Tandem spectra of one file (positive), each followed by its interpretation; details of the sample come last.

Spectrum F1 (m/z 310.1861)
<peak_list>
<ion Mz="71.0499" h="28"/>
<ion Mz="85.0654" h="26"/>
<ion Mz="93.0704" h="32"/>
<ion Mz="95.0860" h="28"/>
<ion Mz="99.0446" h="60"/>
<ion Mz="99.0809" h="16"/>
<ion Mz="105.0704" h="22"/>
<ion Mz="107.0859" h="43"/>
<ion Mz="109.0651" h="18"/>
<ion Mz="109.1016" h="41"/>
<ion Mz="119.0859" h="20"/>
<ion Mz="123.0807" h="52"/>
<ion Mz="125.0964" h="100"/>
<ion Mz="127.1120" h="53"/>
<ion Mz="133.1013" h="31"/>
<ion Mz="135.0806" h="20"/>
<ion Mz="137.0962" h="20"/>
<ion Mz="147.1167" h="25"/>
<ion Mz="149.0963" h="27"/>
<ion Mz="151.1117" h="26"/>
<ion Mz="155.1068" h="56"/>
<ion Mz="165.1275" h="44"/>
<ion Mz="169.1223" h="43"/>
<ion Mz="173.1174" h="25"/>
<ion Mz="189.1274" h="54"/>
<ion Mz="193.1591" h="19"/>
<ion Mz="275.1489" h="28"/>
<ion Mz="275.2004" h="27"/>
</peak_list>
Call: Likely formula C13H24O7 ([M+NH4]+, ion C13H28NO7+). This scan alone may not settle the call. RT = 2.8 min.
Fragment ions: 71.0499 = C4H7O+ | 85.0654 = C5H9O+ | 93.0704 = C7H9+ | 95.0860 = C7H11+ | 99.0446 = C5H7O2+ | 99.0809 = C6H11O+ | 105.0704 = C8H9+ | 107.0859 = C8H11+ | 109.0651 = C7H9O+ | 109.1016 = C8H13+ | 119.0859 = C9H11+ | 123.0807 = C8H11O+ | 125.0964 = C8H13O+ | 127.1120 = C8H15O+ | 133.1013 = C10H13+ | 135.0806 = C9H11O+ | 137.0962 = C9H13O+ | 147.1167 = C11H15+ | 149.0963 = C10H13O+ | 151.1117 = C10H15O+ | 155.1068 = C9H15O2+ | 165.1275 = C11H17O+ | 169.1223 = C10H17O2+ | 173.1174 = C9H17O3+ | 275.1489 = C13H23O6+

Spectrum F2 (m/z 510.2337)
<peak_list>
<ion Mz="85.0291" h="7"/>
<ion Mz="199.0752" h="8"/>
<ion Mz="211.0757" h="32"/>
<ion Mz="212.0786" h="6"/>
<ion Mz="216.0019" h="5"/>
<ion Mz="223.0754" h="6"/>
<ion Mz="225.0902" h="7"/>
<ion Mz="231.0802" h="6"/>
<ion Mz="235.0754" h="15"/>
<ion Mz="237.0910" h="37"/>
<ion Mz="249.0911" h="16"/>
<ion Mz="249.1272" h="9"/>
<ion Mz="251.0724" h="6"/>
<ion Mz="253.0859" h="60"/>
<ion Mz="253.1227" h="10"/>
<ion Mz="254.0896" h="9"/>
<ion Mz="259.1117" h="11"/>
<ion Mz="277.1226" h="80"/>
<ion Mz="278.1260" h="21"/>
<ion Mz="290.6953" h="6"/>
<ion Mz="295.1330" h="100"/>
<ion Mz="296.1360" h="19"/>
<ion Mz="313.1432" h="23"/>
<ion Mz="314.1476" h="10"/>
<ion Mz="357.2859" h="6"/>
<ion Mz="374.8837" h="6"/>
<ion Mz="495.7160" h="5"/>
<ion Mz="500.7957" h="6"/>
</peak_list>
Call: Likely formula C25H32O10 ([M+NH4]+, ion C25H36NO10+). RT = 2.8 min.
Fragment ions: 85.0291 = C4H5O2+ | 199.0752 = C13H11O2+ | 211.0757 = C14H11O2+ | 223.0754 = C15H11O2+ | 231.0802 = C17H11O+ | 235.0754 = C16H11O2+ | 237.0910 = C16H13O2+ | 249.0911 = C17H13O2+ | 249.1272 = C18H17O+ | 253.0859 = C16H13O3+ | 253.1227 = C17H17O2+ | 259.1117 = C19H15O+ | 277.1226 = C19H17O2+

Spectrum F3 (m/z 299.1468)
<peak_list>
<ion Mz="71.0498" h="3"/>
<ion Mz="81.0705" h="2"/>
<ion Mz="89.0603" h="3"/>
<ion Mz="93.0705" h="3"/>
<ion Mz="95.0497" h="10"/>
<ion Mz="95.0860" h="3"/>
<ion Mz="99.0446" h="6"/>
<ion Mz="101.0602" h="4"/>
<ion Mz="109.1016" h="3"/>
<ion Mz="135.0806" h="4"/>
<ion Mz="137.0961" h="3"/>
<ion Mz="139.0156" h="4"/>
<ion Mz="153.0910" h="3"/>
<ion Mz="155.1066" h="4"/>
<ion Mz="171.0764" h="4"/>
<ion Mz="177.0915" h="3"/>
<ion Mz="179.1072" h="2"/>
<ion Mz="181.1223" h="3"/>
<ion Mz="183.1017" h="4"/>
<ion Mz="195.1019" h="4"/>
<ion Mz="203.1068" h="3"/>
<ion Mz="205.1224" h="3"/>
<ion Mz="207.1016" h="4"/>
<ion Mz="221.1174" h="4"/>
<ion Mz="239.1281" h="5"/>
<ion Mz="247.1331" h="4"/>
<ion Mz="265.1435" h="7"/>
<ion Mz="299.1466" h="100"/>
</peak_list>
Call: Ion formula probably C13H24NaO6+. This spectrum alone may not be enough to confirm it. RT = 2.8 min.
Fragment ions: 71.0498 = C4H7O+ | 81.0705 = C6H9+ | 89.0603 = C4H9O2+ | 93.0705 = C7H9+ | 95.0497 = C6H7O+ | 95.0860 = C7H11+ | 99.0446 = C5H7O2+ | 101.0602 = C5H9O2+ | 109.1016 = C8H13+ | 135.0806 = C9H11O+ | 137.0961 = C9H13O+ | 153.0910 = C9H13O2+ | 155.1066 = C9H15O2+ | 177.0915 = C11H13O2+ | 179.1072 = C11H15O2+ | 181.1223 = C11H17O2+ | 183.1017 = C10H15O3+ | 195.1019 = C11H15O3+ | 203.1068 = C13H15O2+ | 205.1224 = C13H17O2+ | 207.1016 = C12H15O3+ | 221.1174 = C13H17O3+ | 239.1281 = C13H19O4+ | 299.1466 = C13H24NaO6+ precursor

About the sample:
Species named by the depositors: Homo sapiens
Acquired on: Q Exactive
Study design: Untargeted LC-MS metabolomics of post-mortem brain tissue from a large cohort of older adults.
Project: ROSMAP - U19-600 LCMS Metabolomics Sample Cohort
